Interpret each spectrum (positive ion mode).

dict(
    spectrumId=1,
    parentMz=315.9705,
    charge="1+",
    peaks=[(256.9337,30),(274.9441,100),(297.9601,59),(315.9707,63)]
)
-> Reads as inorganic or metal-containing ion. Estimated probability 0.80. Retention time: 8.9 min.

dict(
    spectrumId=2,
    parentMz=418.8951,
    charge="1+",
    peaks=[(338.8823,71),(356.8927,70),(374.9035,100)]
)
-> Reads as inorganic or metal-containing ion. Estimated probability 0.80. Retention time: 8.9 min.

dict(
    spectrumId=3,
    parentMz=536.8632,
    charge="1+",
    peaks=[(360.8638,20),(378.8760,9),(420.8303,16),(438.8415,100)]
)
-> Reads as inorganic or metal-containing ion. Estimated probability 0.80. Retention time: 8.9 min.

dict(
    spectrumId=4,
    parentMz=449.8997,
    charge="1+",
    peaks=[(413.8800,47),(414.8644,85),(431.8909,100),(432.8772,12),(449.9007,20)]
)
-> Reads as inorganic or metal-containing ion. Estimated probability 0.80. Retention time: 8.5 min.

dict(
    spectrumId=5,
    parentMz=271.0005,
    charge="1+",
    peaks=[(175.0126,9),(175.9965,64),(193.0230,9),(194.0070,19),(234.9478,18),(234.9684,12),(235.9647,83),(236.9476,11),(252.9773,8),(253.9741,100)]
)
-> Reads as inorganic or metal-containing ion. Estimated probability 0.65. Retention time: 8.6 min.

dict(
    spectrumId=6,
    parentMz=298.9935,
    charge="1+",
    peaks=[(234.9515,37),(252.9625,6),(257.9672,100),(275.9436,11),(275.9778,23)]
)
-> Reads as inorganic or metal-containing ion. Estimated probability 0.80. Retention time: 8.6 min.

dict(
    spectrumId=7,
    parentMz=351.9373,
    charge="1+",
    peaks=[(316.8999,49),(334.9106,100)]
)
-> Reads as inorganic or metal-containing ion. Estimated probability 0.80. Retention time: 9.0 min.

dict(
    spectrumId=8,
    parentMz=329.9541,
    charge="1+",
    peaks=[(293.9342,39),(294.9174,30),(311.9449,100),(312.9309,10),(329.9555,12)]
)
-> Reads as inorganic or metal-containing ion. Estimated probability 0.80. Retention time: 8.6 min.

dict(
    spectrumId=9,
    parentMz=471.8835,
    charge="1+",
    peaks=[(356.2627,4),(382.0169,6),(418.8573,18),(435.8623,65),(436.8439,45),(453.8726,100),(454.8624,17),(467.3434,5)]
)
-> Reads as inorganic or metal-containing ion. Estimated probability 0.80. Retention time: 8.7 min.

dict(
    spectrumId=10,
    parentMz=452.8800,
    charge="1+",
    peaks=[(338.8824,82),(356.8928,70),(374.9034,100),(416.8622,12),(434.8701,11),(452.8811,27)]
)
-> Reads as inorganic or metal-containing ion. Estimated probability 0.80. Retention time: 8.8 min.

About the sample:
MS platform: Q Exactive
Method: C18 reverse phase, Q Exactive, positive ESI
Run type: blank
Title: Lab ETNP 2017 and 2018
Repository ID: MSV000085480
